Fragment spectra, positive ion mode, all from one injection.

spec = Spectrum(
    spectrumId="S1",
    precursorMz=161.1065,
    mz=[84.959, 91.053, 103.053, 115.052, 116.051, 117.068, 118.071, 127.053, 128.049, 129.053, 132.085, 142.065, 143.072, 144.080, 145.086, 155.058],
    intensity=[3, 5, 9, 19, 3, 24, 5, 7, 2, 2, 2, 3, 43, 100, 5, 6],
    annotation=["", "C7H7+ loss of C3H6N2", "C8H7+ loss of C2H6N2", "", "", "", "", "", "", "", "", "", "C10H9N+•", "C10H10N+ loss of NH3", "", ""]
)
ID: [M+H]+ of C10H12N2, probably Tryptamine, NCCc1c[nH]c2ccccc12. Class: Indoles and derivatives. Elutes at 139 s.
Ranked candidates for C10H12N2 [M+H]+: Tryptamine, NCCc1c[nH]c2ccccc12 0.83; something else 0.17

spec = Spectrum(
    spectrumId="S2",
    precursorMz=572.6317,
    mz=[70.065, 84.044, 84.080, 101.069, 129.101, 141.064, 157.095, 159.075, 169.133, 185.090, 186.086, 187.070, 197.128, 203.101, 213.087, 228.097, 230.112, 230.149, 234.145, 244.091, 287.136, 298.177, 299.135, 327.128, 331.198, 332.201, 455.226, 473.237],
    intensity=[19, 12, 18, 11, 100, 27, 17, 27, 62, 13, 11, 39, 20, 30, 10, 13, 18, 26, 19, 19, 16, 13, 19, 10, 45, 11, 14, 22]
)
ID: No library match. No confident formula. Fragments with one fitting formula: 101.069 C4H9N2O+, 84.080 C5H10N+, 84.044 C4H6NO+, 70.065 C4H8N+. Often a marker: 84.080 (lysine or pipecolate immonium), 70.065 (proline immonium); isomers are possible. Elutes at 161 s.

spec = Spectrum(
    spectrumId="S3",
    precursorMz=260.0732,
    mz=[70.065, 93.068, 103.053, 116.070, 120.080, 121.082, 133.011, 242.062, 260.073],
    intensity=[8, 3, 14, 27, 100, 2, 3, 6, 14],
    annotation=["C4H8N+", "", "C8H7+", "", "C8H10N+", "", "", "C14H12NOS+ loss of H2O", "precursor"]
)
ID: Tentative composition C14H14NO2S+. This scan alone may not settle the call. Elutes at 163 s.
Ranked candidates for C14H13NO2S [M+H]+: O=C(O)c1nc(CC2CC2)sc1-c1ccccc1 0.36; O=C(O)c1sc(CC2CC2)nc1-c1ccccc1 0.05; CC1CC1c1nc(-c2ccccc2)c(C(=O)O)s1 0.04; something else 0.55

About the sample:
Sample origin: Acinonyx jubatus
Mass spectrometer: maXis
Sample metadata: method: C18 positive ESI maXis; time: DAY 17; health: healthy; material: feces; treatment: diet change to new meat diet
Dataset: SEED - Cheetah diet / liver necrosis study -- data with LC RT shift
